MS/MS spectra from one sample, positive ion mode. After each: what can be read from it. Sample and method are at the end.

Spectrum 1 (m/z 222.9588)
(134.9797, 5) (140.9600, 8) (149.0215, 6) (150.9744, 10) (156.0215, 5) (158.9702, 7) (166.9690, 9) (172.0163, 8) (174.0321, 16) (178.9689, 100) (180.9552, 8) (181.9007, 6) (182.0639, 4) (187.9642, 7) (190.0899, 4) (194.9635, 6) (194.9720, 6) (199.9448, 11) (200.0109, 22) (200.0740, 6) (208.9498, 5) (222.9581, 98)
Reads as inorganic or metal-containing ion. Elutes at 0.5 min.

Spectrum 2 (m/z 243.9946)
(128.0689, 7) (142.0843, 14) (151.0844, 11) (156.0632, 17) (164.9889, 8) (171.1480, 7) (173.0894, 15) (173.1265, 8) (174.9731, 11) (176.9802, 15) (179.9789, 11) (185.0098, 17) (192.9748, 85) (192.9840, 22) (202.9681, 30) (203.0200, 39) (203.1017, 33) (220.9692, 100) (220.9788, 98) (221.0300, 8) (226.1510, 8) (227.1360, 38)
Reads as inorganic or metal-containing ion. Elutes at 0.6 min.

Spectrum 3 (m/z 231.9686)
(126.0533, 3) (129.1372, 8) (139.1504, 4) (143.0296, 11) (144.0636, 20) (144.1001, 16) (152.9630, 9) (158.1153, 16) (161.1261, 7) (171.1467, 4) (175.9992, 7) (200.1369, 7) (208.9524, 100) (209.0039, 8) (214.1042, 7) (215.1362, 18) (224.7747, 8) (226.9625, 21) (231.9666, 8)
Formula: undetermined. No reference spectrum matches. Elutes at 0.6 min.

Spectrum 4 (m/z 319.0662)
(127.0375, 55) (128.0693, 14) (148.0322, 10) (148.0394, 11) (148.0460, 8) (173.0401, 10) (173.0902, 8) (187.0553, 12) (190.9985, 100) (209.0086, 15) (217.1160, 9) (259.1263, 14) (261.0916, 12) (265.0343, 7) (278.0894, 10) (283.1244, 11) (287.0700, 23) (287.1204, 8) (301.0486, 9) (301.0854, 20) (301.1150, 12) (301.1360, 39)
[M+H]+ of C9H18O10S; a weak lead is O=S(=O)(O)CC1OC(OCC(O)CO)C(O)C(O)C1O or something close to it. Elutes at 0.7 min.

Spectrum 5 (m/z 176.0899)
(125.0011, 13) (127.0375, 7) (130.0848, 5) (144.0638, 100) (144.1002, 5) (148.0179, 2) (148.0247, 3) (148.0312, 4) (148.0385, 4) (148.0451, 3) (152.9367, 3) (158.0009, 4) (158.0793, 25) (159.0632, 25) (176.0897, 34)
Precursor loses NH3 to 159.0632, H2O to 158.0793, CH4O to 144.0638. Ion C7H14NO4+, likely [M+H]+ of C7H13NO4; structure open. Elutes at 0.7 min.
Structure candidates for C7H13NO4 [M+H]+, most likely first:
- 11% dimethyl 2-aminopentanedioate, COC(=O)CCC(N)C(=O)OC
- 89% something else

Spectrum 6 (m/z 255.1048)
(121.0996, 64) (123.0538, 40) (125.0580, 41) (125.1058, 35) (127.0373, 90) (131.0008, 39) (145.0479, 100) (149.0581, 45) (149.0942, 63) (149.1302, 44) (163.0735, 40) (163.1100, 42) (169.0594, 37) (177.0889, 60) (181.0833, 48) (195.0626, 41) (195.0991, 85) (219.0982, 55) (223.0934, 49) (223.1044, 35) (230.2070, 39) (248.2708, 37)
Main product ions: 145.0479 C6H9O4+, 127.0373 C6H7O3+, 125.0580 C7H9O2+. Ion C9H19O8+, likely [M+H]+ of C9H18O8; structure open. Elutes at 0.8 min.

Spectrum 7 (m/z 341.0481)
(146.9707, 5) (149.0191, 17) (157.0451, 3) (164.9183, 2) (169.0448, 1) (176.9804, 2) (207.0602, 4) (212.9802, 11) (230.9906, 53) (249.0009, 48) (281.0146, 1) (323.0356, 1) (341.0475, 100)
[M+Na]+ of C9H18O10S; a weak lead is O=S(=O)(O)CC1OC(OCC(O)CO)C(O)C(O)C1O or something close to it. Elutes at 0.8 min.
Structure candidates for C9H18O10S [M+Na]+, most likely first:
- 42% O=S(=O)(O)CC1OC(OCC(O)CO)C(O)C(O)C1O
- 31% O=S(=O)(O)CC1OC(OC(CO)CO)C(O)C(O)C1O
- 27% something else

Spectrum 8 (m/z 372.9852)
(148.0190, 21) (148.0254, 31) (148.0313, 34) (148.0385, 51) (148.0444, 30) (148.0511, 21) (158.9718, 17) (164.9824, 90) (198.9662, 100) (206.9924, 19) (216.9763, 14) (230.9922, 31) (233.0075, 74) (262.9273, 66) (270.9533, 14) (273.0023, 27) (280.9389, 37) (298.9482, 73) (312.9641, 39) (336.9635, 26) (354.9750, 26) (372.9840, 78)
Reads as inorganic or metal-containing ion. Elutes at 0.8 min.

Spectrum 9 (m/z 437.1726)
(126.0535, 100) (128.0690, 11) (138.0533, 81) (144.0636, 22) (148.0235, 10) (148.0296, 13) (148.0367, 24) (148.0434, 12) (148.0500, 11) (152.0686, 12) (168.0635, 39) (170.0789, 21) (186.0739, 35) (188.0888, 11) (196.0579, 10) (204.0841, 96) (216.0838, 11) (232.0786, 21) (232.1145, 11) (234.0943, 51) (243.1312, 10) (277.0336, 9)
Precursor loses C8H13NO5 to 234.0943. Ion C17H29N2O11+, likely [M+H]+ of C17H28N2O11; structure open. Elutes at 1.0 min.
Structure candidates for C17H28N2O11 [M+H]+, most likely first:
- 14% (NAG)(anMUR)-None, CC(=O)NC1C(OC2C3COC(O3)C(N)C2OC(C)C(=O)O)OC(CO)C(O)C1O
- 86% something else

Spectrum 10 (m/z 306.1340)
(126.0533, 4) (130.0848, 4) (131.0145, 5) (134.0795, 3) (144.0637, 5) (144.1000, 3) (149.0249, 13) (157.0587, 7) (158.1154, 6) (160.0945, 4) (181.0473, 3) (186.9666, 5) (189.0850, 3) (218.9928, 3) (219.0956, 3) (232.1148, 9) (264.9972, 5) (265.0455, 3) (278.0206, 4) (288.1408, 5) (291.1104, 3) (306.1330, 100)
Fragments with one fitting formula: 158.1154 C8H16NO2+, 144.0637 C6H10NO3+, 126.0533 C6H8NO2+. Formula: undetermined. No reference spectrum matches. Elutes at 1.0 min.

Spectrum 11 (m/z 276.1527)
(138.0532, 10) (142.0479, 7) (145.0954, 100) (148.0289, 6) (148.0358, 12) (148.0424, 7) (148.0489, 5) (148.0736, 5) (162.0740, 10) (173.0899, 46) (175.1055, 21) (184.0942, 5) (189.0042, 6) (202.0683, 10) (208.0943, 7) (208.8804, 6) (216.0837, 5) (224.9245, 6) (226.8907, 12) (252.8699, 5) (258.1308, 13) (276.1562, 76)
Fragments with one fitting formula: 173.0899 C7H13N2O3+, 162.0740 C6H12NO4+, 145.0954 C6H13N2O2+. Formula candidates: C11H22N3O5+ (score 0.28, explains 63%). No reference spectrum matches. Elutes at 1.3 min.

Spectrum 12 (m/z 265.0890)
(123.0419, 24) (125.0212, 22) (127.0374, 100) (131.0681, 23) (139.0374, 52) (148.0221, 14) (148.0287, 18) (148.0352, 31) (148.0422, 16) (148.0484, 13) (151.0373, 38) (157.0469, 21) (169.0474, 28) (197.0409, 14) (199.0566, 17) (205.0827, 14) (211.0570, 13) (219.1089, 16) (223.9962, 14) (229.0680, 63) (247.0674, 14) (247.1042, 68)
Precursor loses 2 H2O to 229.0680, 3 H2O to 211.0570. Ion C10H17O8+, likely [M+H]+ of C10H16O8; structure open. Elutes at 1.3 min.
Structure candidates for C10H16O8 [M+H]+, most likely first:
- 10% COC(=O)C1=CC(O)C(O)C(C(O)C(O)CO)O1
- 90% something else

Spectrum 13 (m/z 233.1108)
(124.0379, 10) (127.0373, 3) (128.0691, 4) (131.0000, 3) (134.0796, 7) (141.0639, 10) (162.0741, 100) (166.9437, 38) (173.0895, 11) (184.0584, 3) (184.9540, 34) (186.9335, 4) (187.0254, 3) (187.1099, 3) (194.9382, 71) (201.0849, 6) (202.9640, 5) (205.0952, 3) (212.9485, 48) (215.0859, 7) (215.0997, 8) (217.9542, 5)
Precursor loses C2H4O2 to 173.0895. Assigned ions: 173.0895 C7H13N2O3+, 162.0741 C6H12NO4+, 141.0639 C6H9N2O2+, 124.0379 C6H6NO2+. Ion C9H17N2O5+, likely [M+H]+ of C9H16N2O5; structure open. Elutes at 1.4 min.

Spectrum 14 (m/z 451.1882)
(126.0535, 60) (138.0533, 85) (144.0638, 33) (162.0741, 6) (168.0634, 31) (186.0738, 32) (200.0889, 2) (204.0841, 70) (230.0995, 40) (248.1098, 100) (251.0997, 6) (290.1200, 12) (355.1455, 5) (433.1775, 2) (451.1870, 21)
Precursor loses C8H13NO5 to 248.1098. Best ion formula, uncertain: C18H31N2O11+. Elutes at 1.4 min.

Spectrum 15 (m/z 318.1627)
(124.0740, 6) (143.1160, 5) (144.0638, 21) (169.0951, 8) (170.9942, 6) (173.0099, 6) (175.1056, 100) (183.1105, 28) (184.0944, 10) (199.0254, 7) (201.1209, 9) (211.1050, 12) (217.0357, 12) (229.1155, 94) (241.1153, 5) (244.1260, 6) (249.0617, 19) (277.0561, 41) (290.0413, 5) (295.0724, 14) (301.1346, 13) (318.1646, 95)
Fragments with one fitting formula: 169.0951 C8H13N2O2+, 144.0638 C6H10NO3+, 124.0740 C7H10NO+. Formula: undetermined. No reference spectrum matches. Elutes at 1.6 min.

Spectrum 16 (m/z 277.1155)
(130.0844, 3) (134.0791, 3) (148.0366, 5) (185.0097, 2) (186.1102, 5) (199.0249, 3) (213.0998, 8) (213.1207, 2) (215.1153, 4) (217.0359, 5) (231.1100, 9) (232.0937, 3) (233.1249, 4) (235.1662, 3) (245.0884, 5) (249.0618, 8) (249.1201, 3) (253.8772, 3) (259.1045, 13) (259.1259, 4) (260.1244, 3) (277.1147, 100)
Precursor loses H2O to 259.1045, CH4O to 245.0884, CH2O2 to 231.1100, CH2O2 + H2O to 213.0998. Ion C14H17N2O4+, likely [M+H]+ of C14H16N2O4; structure open. Elutes at 1.6 min.

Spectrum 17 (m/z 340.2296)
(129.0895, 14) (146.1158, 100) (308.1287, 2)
Fragments with one fitting formula: 146.1158 C7H16NO2+, 129.0895 C7H13O2+. Formula candidates: C15H34NO7+ (score 0.73, explains 56%). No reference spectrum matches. Elutes at 1.6 min.

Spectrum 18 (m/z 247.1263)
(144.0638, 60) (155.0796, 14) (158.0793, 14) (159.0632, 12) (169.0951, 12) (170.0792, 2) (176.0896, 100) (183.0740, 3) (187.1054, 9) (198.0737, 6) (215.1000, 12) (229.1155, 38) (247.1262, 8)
Precursor loses H2O to 229.1155, CH4O to 215.1000. Fragments: 176.0896 C7H14NO4+, 144.0638 C6H10NO3+. [M+H]+ of C10H18N2O5; a weak lead is dimethyl (2R)-2-[[(2S)-2-aminopropanoyl]amino]pentanedioate, COC(=O)CCC(NC(=O)C(C)N)C(=O)OC or something close to it. Class: Carboxylic acids and derivatives. Elutes at 1.7 min.
Structure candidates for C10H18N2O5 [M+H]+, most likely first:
- 62% dimethyl (2R)-2-[[(2S)-2-aminopropanoyl]amino]pentanedioate, COC(=O)CCC(NC(=O)C(C)N)C(=O)OC
- 38% something else

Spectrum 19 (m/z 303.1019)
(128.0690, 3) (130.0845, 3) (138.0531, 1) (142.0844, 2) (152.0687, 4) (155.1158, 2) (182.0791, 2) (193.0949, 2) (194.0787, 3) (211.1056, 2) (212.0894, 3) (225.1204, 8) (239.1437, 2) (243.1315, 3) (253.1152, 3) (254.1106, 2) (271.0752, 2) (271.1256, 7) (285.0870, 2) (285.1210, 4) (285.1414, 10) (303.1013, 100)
Precursor loses CH4O to 271.0752. Formula: undetermined. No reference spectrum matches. Elutes at 1.7 min.

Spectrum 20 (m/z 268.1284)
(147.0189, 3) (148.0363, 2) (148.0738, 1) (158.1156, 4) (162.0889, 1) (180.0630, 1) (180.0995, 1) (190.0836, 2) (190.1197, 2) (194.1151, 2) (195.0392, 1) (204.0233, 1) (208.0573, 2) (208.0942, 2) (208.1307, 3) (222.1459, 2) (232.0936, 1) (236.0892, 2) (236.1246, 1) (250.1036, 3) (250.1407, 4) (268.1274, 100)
Likely calcium adduct ion: CaC8H24N2O5+. Elutes at 1.7 min.

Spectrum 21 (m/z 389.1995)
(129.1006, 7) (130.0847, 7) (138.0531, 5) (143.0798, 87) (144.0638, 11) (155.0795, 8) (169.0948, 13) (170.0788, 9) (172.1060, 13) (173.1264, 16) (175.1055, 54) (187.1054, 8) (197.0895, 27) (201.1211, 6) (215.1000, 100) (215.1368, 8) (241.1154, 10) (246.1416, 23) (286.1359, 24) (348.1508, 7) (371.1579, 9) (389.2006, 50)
Ion C16H29N4O7+, likely [M+H]+ of C16H28N4O7; structure open. Elutes at 1.8 min.

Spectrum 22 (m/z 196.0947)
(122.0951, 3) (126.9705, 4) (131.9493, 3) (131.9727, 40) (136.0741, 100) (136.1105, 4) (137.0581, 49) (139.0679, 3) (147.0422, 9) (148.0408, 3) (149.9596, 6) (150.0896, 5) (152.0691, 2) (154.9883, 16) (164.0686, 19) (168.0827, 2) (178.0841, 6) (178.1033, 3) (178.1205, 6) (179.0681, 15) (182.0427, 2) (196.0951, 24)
Precursor loses NH3 to 179.0681, CH4O to 164.0686, C2H4O2 to 136.0741. Best ion formula, uncertain: C10H14NO3+. This ion alone may not settle the call. Elutes at 1.8 min.

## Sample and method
Listed for the study as a whole: Synechococcus, environmental samples
Acquired on: Orbitrap Fusion
Preparation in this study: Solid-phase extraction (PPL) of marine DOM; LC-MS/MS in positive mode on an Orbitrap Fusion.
Material: algal extract diluted in marine DOM
Method: positive mode MS2, Orbitrap Fusion
Project: DOM Interlab-LCMS 2021 - lab20
